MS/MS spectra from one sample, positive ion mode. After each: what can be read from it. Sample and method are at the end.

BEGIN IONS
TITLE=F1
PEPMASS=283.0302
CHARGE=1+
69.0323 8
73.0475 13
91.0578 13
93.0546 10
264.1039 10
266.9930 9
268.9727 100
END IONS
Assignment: Reads as inorganic or metal-containing ion. Retention 4.8 min.

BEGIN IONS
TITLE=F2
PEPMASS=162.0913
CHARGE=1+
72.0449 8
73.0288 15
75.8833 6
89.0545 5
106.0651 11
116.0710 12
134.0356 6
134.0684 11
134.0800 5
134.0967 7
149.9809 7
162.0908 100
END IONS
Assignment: Tentative composition C10H12NO+. Retention 5.1 min.

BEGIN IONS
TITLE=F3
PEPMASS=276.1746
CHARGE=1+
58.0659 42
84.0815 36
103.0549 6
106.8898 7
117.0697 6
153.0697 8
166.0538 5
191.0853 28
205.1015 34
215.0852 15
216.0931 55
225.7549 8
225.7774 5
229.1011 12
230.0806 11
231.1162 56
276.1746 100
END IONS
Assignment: Composition C20H22N+; not identified further. Likely class: Dibenzocycloheptenes. Retention 5.1 min.
Fragment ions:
- 276.1746: C20H22N+ precursor
- 216.0931: C17H12+•
- 205.1015: C16H13+
- 191.0853: C15H11+
- 153.0697: C12H9+
- 117.0697: C9H9+
- 103.0549: C8H7+
- 84.0815: C5H10N+
- 58.0659: C3H8N+

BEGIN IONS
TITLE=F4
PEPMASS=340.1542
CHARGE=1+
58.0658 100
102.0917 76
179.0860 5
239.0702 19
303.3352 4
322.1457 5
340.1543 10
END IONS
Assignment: Likely formula C20H21NO4 ([M+H]+, ion C20H22NO4+). Retention 5.2 min.
Fragment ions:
- 340.1543: C20H22NO4+ precursor
- 239.0702: C15H11O3+
- 179.0860: C14H11+
- 102.0917: C5H12NO+
- 58.0658: C3H8N+
Possible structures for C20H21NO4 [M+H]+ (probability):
- CN(C)CC(O)COc1ccc2c(=O)cc(-c3ccccc3)oc2c1 0.45
- none of these 0.55

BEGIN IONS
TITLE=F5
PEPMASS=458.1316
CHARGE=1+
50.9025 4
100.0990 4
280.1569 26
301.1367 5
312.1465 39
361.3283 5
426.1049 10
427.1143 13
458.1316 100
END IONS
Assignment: Candidate ion formulas, none certain: C14H31NNaO10P2+, score 0.16. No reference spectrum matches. Retention 5.2 min.

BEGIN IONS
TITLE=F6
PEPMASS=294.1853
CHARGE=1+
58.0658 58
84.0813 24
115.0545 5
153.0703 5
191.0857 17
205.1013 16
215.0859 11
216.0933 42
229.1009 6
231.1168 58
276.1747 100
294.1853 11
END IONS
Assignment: [M+H]+ of C20H23NO, probably E-10-Hydroxyamitriptyline, CN(C)CCC=C1c2ccccc2CC(O)c2ccccc21. Likely class: Dibenzocycloheptenes. Retention 5.2 min.
Fragment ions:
- 294.1853: C20H24NO+ precursor
- 276.1747: C20H22N+
- 231.1168: C18H15+
- 216.0933: C17H12+•
- 205.1013: C16H13+
- 191.0857: C15H11+
- 153.0703: C12H9+
- 115.0545: C9H7+
- 84.0813: C5H10N+
- 58.0658: C3H8N+ dimethyliminium
Possible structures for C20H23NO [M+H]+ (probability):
- E-10-Hydroxyamitriptyline, CN(C)CCC=C1c2ccccc2CC(O)c2ccccc21 0.72
- CN(C)CCCC1(O)c2ccccc2C=Cc2ccccc21 0.05
- none of these 0.23

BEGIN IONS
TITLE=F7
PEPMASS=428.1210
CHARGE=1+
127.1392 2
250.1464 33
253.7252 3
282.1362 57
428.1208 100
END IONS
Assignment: Candidate ion formulas, none certain: C13H29NNaO9P2+, score 0.15. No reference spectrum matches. Retention 5.2 min.

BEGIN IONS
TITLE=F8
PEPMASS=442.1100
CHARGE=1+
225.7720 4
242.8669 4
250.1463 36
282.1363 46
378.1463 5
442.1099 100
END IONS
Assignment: Candidate ion formulas, none certain: C18H24N3O6S2+, score 0.20. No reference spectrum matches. Retention 5.3 min.

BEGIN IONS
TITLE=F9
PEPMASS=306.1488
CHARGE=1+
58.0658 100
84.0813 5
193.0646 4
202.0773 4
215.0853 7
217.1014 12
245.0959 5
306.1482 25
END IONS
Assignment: Tentative composition C20H20NO2+. Retention 5.3 min.
Fragment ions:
- 306.1482: C20H20NO2+ precursor
- 245.0959: C18H13O+
- 217.1014: C17H13+
- 215.0853: C17H11+
- 193.0646: C14H9O+
- 84.0813: C5H10N+
- 58.0658: C3H8N+

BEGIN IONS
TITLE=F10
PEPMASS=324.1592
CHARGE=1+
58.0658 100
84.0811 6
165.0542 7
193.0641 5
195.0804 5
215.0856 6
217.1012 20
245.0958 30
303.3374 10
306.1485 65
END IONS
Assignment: Likely formula C20H21NO3 ([M+H]+, ion C20H22NO3+). Retention 5.4 min.
Fragment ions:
- 306.1485: C20H20NO2+
- 245.0958: C18H13O+
- 217.1012: C17H13+
- 215.0856: C17H11+
- 195.0804: C14H11O+
- 193.0641: C14H9O+
- 165.0542: C9H9O3+
- 84.0811: C5H10N+
- 58.0658: C3H8N+

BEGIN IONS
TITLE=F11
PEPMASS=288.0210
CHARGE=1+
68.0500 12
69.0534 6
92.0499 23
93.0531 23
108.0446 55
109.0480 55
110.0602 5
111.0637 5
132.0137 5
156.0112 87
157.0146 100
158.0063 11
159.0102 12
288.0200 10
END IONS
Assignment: Composition C10H11ClN3O3S+; not identified further. Retention 5.4 min.
Fragment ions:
- 288.0200: C10H11ClN3O3S+ precursor
- 159.0102: C4H5N3O2S+•
- 156.0112: C6H6NO2S+
- 110.0602: C6H8NO+
- 108.0446: C6H6NO+
- 92.0499: C6H6N+
- 68.0500: C4H6N+

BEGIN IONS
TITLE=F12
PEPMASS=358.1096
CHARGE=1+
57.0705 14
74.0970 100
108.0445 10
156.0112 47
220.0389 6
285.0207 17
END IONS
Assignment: By mass alone: 108.0445 C6H6NO+, 74.0970 C4H12N+. No formula scored well. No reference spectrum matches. Retention 5.4 min.

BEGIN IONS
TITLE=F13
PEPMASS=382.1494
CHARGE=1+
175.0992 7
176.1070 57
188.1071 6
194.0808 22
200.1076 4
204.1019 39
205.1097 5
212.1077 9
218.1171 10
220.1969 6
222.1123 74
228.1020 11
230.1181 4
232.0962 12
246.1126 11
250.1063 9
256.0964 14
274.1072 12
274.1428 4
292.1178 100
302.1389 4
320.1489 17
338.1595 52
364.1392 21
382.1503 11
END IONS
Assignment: Likely formula C18H23NO8 ([M+H]+, ion C18H24NO8+). Retention 5.4 min.
Fragment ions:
- 382.1503: C18H24NO8+ precursor
- 364.1392: C18H22NO7+
- 338.1595: C17H24NO6+
- 320.1489: C17H22NO5+
- 302.1389: C17H20NO4+
- 292.1178: C15H18NO5+
- 274.1072: C15H16NO4+
- 256.0964: C15H14NO3+
- 246.1126: C14H16NO3+
- 230.1181: C14H16NO2+
- 228.1020: C14H14NO2+
- 222.1123: C12H16NO3+
- 218.1171: C13H16NO2+
- 212.1077: C14H14NO+
- 204.1019: C12H14NO2+
- 200.1076: C13H14NO+
- 194.0808: C10H12NO3+
- 188.1071: C12H14NO+
- 176.1070: C11H14NO+

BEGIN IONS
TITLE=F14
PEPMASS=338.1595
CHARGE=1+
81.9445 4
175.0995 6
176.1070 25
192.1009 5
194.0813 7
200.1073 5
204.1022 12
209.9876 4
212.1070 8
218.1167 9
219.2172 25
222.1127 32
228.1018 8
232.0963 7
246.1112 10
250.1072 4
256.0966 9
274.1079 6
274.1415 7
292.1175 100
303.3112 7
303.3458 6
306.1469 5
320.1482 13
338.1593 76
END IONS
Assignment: Likely formula C17H23NO6 ([M+H]+, ion C17H24NO6+). Retention 5.6 min.

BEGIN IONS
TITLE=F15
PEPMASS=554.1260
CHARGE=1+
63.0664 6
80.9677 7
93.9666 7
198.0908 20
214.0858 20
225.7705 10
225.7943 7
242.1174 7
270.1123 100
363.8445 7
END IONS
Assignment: No formula scored well. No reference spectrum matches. Retention 5.6 min.

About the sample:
Acquired on: Q Exactive HF
Preparation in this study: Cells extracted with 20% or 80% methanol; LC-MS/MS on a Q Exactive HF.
Run type: pooled QC
Title: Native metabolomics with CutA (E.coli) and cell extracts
